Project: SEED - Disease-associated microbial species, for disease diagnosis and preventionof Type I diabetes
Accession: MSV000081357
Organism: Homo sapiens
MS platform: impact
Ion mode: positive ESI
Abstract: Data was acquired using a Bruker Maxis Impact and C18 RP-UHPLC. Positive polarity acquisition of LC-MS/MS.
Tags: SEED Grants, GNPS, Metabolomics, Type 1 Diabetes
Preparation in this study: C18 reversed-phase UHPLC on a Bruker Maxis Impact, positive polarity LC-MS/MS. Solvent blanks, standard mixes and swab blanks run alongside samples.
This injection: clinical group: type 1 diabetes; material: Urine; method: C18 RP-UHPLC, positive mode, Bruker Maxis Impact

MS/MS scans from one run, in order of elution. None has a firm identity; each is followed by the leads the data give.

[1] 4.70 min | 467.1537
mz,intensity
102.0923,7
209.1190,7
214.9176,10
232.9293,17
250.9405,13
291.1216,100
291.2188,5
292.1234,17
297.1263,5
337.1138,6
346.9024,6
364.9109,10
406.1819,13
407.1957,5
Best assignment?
Best ion formula, uncertain: C20H28NaO11+. A better scan would help confirm this.

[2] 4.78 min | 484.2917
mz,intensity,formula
141.0186,20,C6H5O4+
145.1023,7,
147.1173,6,C11H15+
159.1157,10,
173.1338,6,
199.1506,6,
213.1620,5,
215.1797,13,C16H23+
255.2106,100,C19H27+
256.2150,17,
273.2210,56,C19H29O+
274.2265,10,
299.1150,13,
309.2049,18,
Identity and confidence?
[M+NH4]+ of C25H38O8; probably Androsterone glucuronide, CC12CCC3C(CCC4CC(OC5OC(C(=O)O)C(O)C(O)C5O)CCC43C)C1CCC2=O or a near isomer. Class: Steroids and steroid derivatives.
Ranked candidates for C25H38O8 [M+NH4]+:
0.73 Androsterone glucuronide, CC12CCC3C(CCC4CC(OC5OC(C(=O)O)C(O)C(O)C5O)CCC43C)C1CCC2=O
0.05 5alpha-dihydrotestosterone 17-O-(beta-glucuronate), CC12CCC(=O)CC1CCC1C2CCC2(C)C(OC3OC(C(=O)O)C(O)C(O)C3O)CCC12
0.22 not listed

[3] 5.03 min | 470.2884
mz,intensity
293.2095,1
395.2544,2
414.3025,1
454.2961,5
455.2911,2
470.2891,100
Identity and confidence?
Ion formula C26H41NNaO5+; adduct and structure open. This ion alone may not settle the call.

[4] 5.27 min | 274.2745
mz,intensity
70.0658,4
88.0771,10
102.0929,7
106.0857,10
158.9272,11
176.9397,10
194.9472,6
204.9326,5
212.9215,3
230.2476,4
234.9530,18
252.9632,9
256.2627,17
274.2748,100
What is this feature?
Ion formula C16H36NO2+; adduct and structure open.

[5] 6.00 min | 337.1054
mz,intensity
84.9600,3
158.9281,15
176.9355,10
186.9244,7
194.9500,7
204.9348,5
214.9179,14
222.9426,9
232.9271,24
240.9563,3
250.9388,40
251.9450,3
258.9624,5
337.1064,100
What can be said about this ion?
Best ion formula, uncertain: C18H18NaO5+. A better scan would help confirm this. Much of the strong signal is not assigned to this ion.

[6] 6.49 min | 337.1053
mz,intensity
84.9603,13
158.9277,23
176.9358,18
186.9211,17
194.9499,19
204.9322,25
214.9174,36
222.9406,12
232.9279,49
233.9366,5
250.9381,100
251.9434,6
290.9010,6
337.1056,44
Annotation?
Best ion formula, uncertain: C18H18NaO5+. This ion alone may not settle the call. Much of the strong signal is not assigned to this ion.

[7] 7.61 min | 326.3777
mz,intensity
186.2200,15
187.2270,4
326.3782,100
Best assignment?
Ion formula C22H48N+; adduct and structure open. A better scan would help confirm this.

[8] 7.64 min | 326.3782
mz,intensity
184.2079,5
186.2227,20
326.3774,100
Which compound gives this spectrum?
Ion formula C22H48N+; adduct and structure open. A better scan would help confirm this.

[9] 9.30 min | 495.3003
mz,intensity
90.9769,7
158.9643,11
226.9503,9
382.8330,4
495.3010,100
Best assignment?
Ion formula C29H45NaO3P+; adduct and structure open. This ion alone may not settle the call.

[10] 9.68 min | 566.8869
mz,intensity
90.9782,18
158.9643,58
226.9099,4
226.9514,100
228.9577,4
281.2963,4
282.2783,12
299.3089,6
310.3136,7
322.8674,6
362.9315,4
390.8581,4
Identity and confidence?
Likely inorganic or metal-containing ion.

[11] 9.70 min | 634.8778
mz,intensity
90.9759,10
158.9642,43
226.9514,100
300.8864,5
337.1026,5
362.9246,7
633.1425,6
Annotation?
Likely inorganic or metal-containing ion.

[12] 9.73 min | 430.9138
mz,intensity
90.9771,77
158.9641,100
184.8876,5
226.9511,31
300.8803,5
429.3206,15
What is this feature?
Reads as salt cluster ion (C6H6O12Na7+).

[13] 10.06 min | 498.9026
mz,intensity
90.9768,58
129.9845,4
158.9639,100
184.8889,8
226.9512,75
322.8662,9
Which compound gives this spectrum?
Reads as salt cluster ion (C7H3O10F6Na6+).

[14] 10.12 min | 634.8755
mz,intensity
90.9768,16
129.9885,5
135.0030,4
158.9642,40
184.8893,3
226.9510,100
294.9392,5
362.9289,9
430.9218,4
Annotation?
Likely inorganic or metal-containing ion.

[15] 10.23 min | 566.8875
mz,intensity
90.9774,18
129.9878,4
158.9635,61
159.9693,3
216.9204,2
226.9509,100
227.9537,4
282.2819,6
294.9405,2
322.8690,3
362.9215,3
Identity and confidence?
Likely inorganic or metal-containing ion.
